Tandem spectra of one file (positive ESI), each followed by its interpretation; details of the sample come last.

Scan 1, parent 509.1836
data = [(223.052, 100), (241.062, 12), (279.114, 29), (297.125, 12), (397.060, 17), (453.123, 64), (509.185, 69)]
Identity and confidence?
Likely metal adduct ion. Confidence 0.66. Eluted at 12.0 min.

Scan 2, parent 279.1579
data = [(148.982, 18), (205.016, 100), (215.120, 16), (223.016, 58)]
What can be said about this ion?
Ion formula C16H23O4+; adduct and structure open. A better scan would help confirm this. Some main peaks are unassigned, so the spectrum may be mixed. Eluted at 12.1 min.

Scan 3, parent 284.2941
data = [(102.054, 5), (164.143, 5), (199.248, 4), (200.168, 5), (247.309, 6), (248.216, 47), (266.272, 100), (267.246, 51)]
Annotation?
Best ion formula, uncertain: C18H38NO+. Some main peaks are unassigned, so the spectrum may be mixed. Eluted at 12.4 min.

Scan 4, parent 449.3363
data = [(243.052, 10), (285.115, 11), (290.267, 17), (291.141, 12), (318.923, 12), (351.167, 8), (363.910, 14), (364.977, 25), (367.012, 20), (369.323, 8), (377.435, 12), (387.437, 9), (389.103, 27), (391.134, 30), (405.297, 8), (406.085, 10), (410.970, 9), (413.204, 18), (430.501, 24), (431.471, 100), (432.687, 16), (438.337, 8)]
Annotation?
Best ion formula, uncertain: C26H45N2O4+. A better scan would help confirm this. Some main peaks are unassigned, so the spectrum may be mixed. Eluted at 12.4 min.

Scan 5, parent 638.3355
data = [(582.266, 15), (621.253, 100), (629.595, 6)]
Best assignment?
Best ion formula, uncertain: C33H54NO7P2+. Another ion of the same compound would help confirm this. Some main peaks are unassigned, so the spectrum may be mixed. Eluted at 12.4 min.

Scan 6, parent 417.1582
data = [(117.010, 4), (133.101, 1, "C10H13+"), (147.021, 7, "C5H8O3P+"), (147.117, 9, "C11H15+"), (159.021, 1, "C6H8O3P+"), (159.080, 1, "C11H11O+"), (161.132, 1, "C12H17+"), (165.031, 5), (189.164, 2, "C14H21+"), (210.992, 2, "C5H9O5P2+"), (215.083, 1, "C10H16O3P+"), (215.143, 3, "C15H19O+"), (223.052, 3, "C11H12O3P+ (loss of C8H19O3P)"), (229.002, 16, "C5H11O6P2+ (loss of C14H20)"), (241.062, 1), (271.206, 1), (279.114, 4, "C15H20O3P+ (loss of C4H11O3P)"), (305.034, 5, "C11H15O6P2+ (loss of C8H16)"), (361.096, 12, "C15H23O6P2+ (loss of C4H8)"), (417.158, 100, "C19H31O6P2+ precursor")]
Best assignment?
[M+H]+ of C19H30O6P2; best candidate, uncertain: CC(C)(C)c1ccc(OP2OCC3(COP(O)OC3)CO2)c(C(C)(C)C)c1. Confidence 0.58. Eluted at 12.5 min.
Possible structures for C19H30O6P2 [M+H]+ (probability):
CC(C)(C)c1ccc(OP2OCC3(COP(O)OC3)CO2)c(C(C)(C)C)c1, p=58%
something else, p=42%

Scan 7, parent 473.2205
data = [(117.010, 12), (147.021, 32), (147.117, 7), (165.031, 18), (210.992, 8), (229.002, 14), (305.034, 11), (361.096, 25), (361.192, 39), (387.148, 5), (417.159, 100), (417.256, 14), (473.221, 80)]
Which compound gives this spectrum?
Precursor loses C4H8 to 417.159. Fragments with one fitting formula: 147.117 C11H15+. Candidate ion formulas, none certain: C23H39O6P2+ (score 0.37, explains 94%). Eluted at 12.5 min.

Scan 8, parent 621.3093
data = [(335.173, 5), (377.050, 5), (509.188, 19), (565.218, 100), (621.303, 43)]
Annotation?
Best ion formula, uncertain: C33H51O7P2+. A better scan would help confirm this. Some main peaks are unassigned, so the spectrum may be mixed. Eluted at 12.9 min.

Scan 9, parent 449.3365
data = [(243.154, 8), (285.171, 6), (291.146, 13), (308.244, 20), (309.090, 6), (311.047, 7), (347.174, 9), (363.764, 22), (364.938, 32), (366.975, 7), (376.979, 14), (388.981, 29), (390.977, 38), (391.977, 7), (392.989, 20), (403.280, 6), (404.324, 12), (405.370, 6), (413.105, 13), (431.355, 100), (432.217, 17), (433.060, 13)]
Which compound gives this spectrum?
Best ion formula, uncertain: C26H45N2O4+. A better scan would help confirm this. Some main peaks are unassigned, so the spectrum may be mixed. Eluted at 13.0 min.

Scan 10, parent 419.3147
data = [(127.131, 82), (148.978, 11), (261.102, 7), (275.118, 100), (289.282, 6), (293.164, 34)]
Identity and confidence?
Best ion formula, uncertain: C26H43O4+. A better scan would help confirm this. Some main peaks are unassigned, so the spectrum may be mixed. Eluted at 13.3 min.

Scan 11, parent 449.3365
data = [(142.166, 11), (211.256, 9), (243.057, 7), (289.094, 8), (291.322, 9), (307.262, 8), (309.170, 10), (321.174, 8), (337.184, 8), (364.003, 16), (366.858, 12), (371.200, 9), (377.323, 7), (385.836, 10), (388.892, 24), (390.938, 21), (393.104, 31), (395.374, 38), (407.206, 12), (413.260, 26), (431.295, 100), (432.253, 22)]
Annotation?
Best ion formula, uncertain: C26H45N2O4+. A better scan would help confirm this. Some main peaks are unassigned, so the spectrum may be mixed. Eluted at 13.3 min.

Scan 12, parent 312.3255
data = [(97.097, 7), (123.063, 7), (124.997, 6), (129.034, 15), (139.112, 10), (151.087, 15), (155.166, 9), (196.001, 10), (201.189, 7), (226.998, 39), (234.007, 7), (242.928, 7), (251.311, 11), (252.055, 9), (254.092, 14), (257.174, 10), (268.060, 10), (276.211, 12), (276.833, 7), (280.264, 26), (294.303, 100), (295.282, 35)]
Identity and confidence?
Unassigned. Eluted at 13.3 min.

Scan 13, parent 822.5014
data = [(325.154, 6, "C19H21N2O3+"), (368.135, 22, "C18H21N2NaO5+•"), (382.170, 9), (386.121, 15, "C18H21NNaO7+"), (586.341, 100), (588.306, 5), (604.326, 47), (765.504, 5), (766.495, 35)]
Best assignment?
Ion C48H69N3NaO7+, likely [M+Na]+ of C48H69N3O7; structure open. A better scan would help confirm this. Confidence 0.83. Eluted at 13.6 min.
Possible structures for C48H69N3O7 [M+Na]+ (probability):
CC(C)(C)c1cc(Cn2c(=O)n(Cc3cc(C(C)(C)C)c(O)c(C(C)(C)C)c3)c(=O)n(Cc3cc(C(C)(C)C)c(O)c(C(C)(C)CO)c3)c2=O)cc(C(C)(C)C)c1O (in silico), p=5%
CC(C)(C)c1cc(Cn2c(=O)n(Cc3cc(C(C)(C)C)c(O)c(C(C)(C)C)c3)c(=O)n(C(O)c3cc(C(C)(C)C)c(O)c(C(C)(C)C)c3)c2=O)cc(C(C)(C)C)c1O (in silico), p=3%
CC(C)(C)c1cc(Cn2c(=O)n(Cc3cc(C(C)(C)C)c(O)c(C(C)(C)C)c3)c(=O)n(Cc3cc(C(C)(C)C)c(O)c(C(C)(C)C)c3O)c2=O)cc(C(C)(C)C)c1O (in silico), p=3%
something else, p=89%

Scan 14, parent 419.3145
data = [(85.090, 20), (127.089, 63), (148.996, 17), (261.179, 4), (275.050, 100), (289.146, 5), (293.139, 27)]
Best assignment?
Ion formula C26H43O4+; adduct and structure open. A better scan would help confirm this. Some main peaks are unassigned, so the spectrum may be mixed. Eluted at 13.6 min.

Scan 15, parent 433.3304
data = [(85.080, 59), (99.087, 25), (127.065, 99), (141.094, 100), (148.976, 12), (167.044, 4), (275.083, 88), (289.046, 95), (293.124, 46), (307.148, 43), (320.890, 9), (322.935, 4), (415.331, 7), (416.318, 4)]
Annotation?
Best ion formula, uncertain: C27H45O4+. A better scan would help confirm this. Some main peaks are unassigned, so the spectrum may be mixed. Eluted at 14.0 min.

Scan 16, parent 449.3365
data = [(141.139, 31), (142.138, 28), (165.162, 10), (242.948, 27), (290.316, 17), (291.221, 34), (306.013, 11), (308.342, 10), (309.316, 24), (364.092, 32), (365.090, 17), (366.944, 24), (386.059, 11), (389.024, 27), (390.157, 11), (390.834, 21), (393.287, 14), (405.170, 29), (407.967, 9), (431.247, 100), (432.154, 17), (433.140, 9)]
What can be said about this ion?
Best ion formula, uncertain: C26H45N2O4+. A better scan would help confirm this. Some main peaks are unassigned, so the spectrum may be mixed. Eluted at 14.1 min.

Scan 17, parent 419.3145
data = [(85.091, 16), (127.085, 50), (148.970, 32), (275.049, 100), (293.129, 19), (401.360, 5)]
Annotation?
Best ion formula, uncertain: C26H43O4+. A better scan would help confirm this. Some main peaks are unassigned, so the spectrum may be mixed. Eluted at 14.1 min.

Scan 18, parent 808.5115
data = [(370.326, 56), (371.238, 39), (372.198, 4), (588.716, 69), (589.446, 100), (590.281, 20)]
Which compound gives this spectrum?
Best ion formula, uncertain: C48H69N3NaO6+. What was isolated is the M+2 isotope of that ion. Eluted at 14.2 min.

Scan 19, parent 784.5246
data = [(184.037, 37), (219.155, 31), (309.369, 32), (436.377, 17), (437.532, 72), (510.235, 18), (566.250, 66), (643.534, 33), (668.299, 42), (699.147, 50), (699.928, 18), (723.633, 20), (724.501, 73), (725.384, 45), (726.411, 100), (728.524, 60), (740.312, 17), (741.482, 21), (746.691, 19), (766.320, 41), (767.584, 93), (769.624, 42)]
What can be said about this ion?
Best ion formula, uncertain: C48H70N3O6+. Another ion of the same compound would help confirm this. Some main peaks are unassigned, so the spectrum may be mixed. Eluted at 14.3 min.

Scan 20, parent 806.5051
data = [(152.007, 6, "C3H3N3NaO3+"), (219.174, 5, "C15H23O+"), (241.156, 5, "C15H22NaO+"), (370.173, 24, "C18H25N3NaO4+"), (588.340, 17), (806.508, 100, "C48H69N3NaO6+ precursor")]
What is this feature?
[M+Na]+ of C48H69N3O6; a weak lead is CC(C)Cc1cc(Cn2c(=O)n(Cc3cc(CC(C)C)c(O)c(C(C)(C)C)c3)c(=O)n(Cc3cc(CC(C)C)c(O)c(C(C)(C)C)c3)c2=O)cc(C(C)(C)C)c1O or something close to it. Class: Benzene and substituted derivatives. Confidence 0.51. Eluted at 14.3 min.
Possible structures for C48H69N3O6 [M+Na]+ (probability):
Irganox 3114, CC(C)(C)c1cc(Cn2c(=O)n(Cc3cc(C(C)(C)C)c(O)c(C(C)(C)C)c3)c(=O)n(Cc3cc(C(C)(C)C)c(O)c(C(C)(C)C)c3)c2=O)cc(C(C)(C)C)c1O, p=30%
CC(C)Cc1cc(Cn2c(=O)n(Cc3cc(CC(C)C)c(O)c(C(C)(C)C)c3)c(=O)n(Cc3cc(CC(C)C)c(O)c(C(C)(C)C)c3)c2=O)cc(C(C)(C)C)c1O, p=3%
something else, p=67%

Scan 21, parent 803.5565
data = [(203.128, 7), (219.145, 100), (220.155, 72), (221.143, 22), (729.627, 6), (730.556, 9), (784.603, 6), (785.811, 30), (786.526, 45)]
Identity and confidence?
[M+NH4]+ of C48H69N3O6; a weak lead is Irganox 3114, CC(C)(C)c1cc(Cn2c(=O)n(Cc3cc(C(C)(C)C)c(O)c(C(C)(C)C)c3)c(=O)n(Cc3cc(C(C)(C)C)c(O)c(C(C)(C)C)c3)c2=O)cc(C(C)(C)C)c1O or something close to it. What was isolated is the M+2 isotope of that ion. Confidence 0.55. Eluted at 14.3 min.

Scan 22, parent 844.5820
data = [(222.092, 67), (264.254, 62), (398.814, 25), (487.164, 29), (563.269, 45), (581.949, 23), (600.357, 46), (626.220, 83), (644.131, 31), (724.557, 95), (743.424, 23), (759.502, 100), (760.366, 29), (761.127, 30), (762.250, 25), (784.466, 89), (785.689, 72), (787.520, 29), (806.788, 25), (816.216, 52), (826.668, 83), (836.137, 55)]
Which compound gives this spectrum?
Best ion formula, uncertain: C49H83NO8P+. A better scan would help confirm this. Some main peaks are unassigned, so the spectrum may be mixed. Eluted at 14.4 min.

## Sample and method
Organism: Homo sapiens
Study design: Plasma lipidomics of two patient cohorts sampled before and one hour after an intervention: exercise treadmill testing or a planned myocardial infarction. Each patient serves as their own control.
Sample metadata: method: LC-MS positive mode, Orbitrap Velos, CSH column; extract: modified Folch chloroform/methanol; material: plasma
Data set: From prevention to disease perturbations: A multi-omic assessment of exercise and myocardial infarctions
